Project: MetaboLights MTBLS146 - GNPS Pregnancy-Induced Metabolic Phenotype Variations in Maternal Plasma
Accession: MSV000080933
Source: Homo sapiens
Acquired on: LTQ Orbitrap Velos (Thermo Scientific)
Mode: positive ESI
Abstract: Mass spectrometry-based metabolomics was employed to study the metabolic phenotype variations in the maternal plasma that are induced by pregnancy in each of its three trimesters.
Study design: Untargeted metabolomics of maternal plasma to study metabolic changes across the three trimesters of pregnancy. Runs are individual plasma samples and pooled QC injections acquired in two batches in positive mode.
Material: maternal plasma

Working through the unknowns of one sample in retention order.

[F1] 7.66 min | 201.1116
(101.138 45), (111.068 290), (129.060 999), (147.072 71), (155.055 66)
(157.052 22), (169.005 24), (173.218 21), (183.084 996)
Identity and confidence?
Ion formula probably C10H17O4+. This scan alone may not settle the call. Some main peaks are unassigned, so the spectrum may be mixed.

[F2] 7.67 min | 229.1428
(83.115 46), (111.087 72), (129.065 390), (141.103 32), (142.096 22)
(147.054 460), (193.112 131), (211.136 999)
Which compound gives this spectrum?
Ion formula probably C12H21O4+. This scan alone may not settle the call.

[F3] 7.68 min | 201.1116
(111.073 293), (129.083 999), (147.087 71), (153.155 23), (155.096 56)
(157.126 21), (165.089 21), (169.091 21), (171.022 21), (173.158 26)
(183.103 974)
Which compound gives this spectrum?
Ion formula probably C10H17O4+. This scan alone may not settle the call. Some main peaks are unassigned, so the spectrum may be mixed.

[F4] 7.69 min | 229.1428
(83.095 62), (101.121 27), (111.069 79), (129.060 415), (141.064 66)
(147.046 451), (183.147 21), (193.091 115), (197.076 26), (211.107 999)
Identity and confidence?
Ion formula probably C12H21O4+. This scan alone may not settle the call. Some main peaks are unassigned, so the spectrum may be mixed.

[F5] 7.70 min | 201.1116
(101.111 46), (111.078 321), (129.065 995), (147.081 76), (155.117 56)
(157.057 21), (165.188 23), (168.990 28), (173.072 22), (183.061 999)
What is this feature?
Ion formula probably C10H17O4+. This scan alone may not settle the call. Some main peaks are unassigned, so the spectrum may be mixed.

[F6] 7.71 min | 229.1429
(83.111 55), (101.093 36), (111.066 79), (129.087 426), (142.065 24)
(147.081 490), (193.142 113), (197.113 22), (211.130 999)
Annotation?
Ion formula probably C12H21O4+. This scan alone may not settle the call.

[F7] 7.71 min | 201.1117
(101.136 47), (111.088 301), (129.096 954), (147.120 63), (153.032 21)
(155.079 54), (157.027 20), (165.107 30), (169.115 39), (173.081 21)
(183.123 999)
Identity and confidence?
Ion formula probably C10H17O4+. This scan alone may not settle the call. Some main peaks are unassigned, so the spectrum may be mixed.

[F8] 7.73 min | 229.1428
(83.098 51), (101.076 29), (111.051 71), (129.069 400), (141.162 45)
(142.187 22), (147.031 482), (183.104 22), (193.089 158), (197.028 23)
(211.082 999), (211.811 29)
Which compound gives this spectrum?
Ion formula probably C12H21O4+. This scan alone may not settle the call. Some main peaks are unassigned, so the spectrum may be mixed.

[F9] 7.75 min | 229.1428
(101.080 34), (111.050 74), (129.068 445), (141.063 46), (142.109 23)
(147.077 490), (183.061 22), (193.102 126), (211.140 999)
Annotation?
Ion formula probably C12H21O4+. This scan alone may not settle the call. Some main peaks are unassigned, so the spectrum may be mixed.

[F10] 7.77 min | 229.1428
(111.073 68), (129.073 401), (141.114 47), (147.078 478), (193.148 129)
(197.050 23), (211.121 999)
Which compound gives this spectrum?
The ion is C12H21O4+. This scan alone may not settle the call. Some main peaks are unassigned, so the spectrum may be mixed.

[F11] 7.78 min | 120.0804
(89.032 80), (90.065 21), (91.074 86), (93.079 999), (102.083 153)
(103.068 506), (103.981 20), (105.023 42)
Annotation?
Ion formula probably C8H10N+. This scan alone may not settle the call. Some main peaks are unassigned, so the spectrum may be mixed.

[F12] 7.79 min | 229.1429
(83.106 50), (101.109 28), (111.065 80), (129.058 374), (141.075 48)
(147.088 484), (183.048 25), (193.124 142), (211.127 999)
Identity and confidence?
Ion formula probably C12H21O4+. This scan alone may not settle the call. Some main peaks are unassigned, so the spectrum may be mixed.

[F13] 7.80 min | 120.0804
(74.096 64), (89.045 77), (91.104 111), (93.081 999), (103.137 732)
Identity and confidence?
Ion formula probably C8H10N+. This scan alone may not settle the call. Some main peaks are unassigned, so the spectrum may be mixed.

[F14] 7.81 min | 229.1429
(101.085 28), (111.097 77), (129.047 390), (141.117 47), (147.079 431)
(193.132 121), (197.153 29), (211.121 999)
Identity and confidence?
Ion formula probably C12H21O4+. This scan alone may not settle the call. Some main peaks are unassigned, so the spectrum may be mixed.

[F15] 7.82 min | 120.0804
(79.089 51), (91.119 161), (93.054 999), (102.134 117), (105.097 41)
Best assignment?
Ion formula probably C8H10N+. This scan alone may not settle the call. Some main peaks are unassigned, so the spectrum may be mixed.

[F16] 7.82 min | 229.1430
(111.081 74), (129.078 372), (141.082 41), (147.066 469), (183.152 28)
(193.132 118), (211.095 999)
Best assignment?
The ion is C12H21O4+. This scan alone may not settle the call. Some main peaks are unassigned, so the spectrum may be mixed.

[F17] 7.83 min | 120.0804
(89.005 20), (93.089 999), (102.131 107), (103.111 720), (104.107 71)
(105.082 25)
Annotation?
The ion is C8H10N+. This scan alone may not settle the call. Some main peaks are unassigned, so the spectrum may be mixed.

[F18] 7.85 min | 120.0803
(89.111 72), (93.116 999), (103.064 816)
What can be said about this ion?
Ion formula probably C8H10N+. Some main peaks are unassigned, so the spectrum may be mixed.

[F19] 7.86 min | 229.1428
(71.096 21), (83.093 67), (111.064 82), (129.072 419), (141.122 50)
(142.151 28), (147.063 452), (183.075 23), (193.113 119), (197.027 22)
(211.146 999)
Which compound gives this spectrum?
Ion formula probably C12H21O4+. This scan alone may not settle the call. Some main peaks are unassigned, so the spectrum may be mixed.

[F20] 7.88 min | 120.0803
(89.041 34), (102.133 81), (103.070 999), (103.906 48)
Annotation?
Ion formula probably C8H10N+. This scan alone may not settle the call. Some main peaks are unassigned, so the spectrum may be mixed.

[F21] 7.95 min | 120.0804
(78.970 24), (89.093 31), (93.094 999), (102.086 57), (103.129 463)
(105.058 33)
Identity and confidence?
The ion is C8H10N+. This scan alone may not settle the call. Some main peaks are unassigned, so the spectrum may be mixed.

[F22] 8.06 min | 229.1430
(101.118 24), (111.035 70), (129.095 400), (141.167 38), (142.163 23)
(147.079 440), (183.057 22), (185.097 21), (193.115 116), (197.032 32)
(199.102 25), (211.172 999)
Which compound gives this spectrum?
Ion formula probably C12H21O4+. This scan alone may not settle the call. Some main peaks are unassigned, so the spectrum may be mixed.

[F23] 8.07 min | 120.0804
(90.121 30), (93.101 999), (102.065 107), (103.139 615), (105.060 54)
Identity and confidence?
Ion formula probably C8H10N+. This scan alone may not settle the call. Some main peaks are unassigned, so the spectrum may be mixed.

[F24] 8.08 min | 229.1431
(111.114 89), (129.085 347), (141.087 43), (147.064 436) [C6H11O4+ (loss of C6H10)], (183.100 21)
(193.090 116), (197.055 37), (211.131 999) [C12H19O3+ (loss of H2O)]
Which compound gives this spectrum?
Likely formula C12H20O4 ([M+H]+, ion C12H21O4+). (p = 0.72)

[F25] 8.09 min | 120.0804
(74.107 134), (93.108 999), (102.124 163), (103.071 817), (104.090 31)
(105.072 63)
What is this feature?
Ion formula probably C8H10N+. This scan alone may not settle the call. Some main peaks are unassigned, so the spectrum may be mixed.
